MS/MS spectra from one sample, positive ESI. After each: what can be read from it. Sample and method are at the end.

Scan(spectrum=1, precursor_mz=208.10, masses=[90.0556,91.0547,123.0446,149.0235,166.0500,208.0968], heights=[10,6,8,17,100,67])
Low-mass fragments fit 90.0556 C3H8NO2+. No formula scored well. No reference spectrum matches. Eluted at 3.5 min.

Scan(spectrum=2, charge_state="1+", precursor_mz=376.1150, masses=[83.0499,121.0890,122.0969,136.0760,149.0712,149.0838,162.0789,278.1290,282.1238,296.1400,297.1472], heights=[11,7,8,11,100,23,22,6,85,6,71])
Low-mass fragments fit 122.0969 C8H12N+, 83.0499 C5H7O+. No formula scored well. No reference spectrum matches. Eluted at 4.3 min.

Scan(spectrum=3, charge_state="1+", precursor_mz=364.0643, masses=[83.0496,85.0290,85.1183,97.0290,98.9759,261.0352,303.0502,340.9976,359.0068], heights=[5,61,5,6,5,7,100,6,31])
Low-mass fragments fit 97.0290 C5H5O2+, 85.0290 C4H5O2+. No formula scored well. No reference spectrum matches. Eluted at 3.3 min.

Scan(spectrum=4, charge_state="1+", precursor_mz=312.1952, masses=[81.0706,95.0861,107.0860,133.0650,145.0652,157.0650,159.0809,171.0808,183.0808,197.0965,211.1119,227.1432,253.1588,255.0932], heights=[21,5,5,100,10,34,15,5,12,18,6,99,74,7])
Low-mass fragments fit 107.0860 C8H11+, 95.0861 C7H11+, 81.0706 C6H9+. No formula scored well. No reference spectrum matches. Eluted at 4.0 min.

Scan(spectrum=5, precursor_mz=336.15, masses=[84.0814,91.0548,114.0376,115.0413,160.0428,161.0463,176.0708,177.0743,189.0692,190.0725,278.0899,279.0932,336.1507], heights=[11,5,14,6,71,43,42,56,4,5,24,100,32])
Low-mass fragments fit 91.0548 C7H7+, 84.0814 C5H10N+. No formula scored well. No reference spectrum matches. Eluted at 4.4 min.

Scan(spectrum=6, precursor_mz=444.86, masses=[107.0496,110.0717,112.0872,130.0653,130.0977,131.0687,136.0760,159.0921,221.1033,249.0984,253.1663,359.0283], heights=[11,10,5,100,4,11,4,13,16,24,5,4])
Low-mass fragments fit 159.0921 C10H11N2+, 130.0653 C9H8N+. Often a marker: 130.0653 (indole methylene); isomers are possible. No formula scored well. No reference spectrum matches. Eluted at 3.8 min.

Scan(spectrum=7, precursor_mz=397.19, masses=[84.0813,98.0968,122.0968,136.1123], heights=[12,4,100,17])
Low-mass fragments fit 136.1123 C9H14N+, 122.0968 C8H12N+, 84.0813 C5H10N+. No formula scored well. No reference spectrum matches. Eluted at 4.5 min.

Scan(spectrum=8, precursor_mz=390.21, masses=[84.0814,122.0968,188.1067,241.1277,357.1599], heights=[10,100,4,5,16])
Low-mass fragments fit 122.0968 C8H12N+, 84.0814 C5H10N+. No formula scored well. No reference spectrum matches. Eluted at 4.5 min.

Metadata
Instrument: Q Exactive
Dose: 1 uM
Run type: standard
Method: Q Exactive
Material: mixture of 137 standard compounds
Title: 137 Standarts QE No Background
Accession: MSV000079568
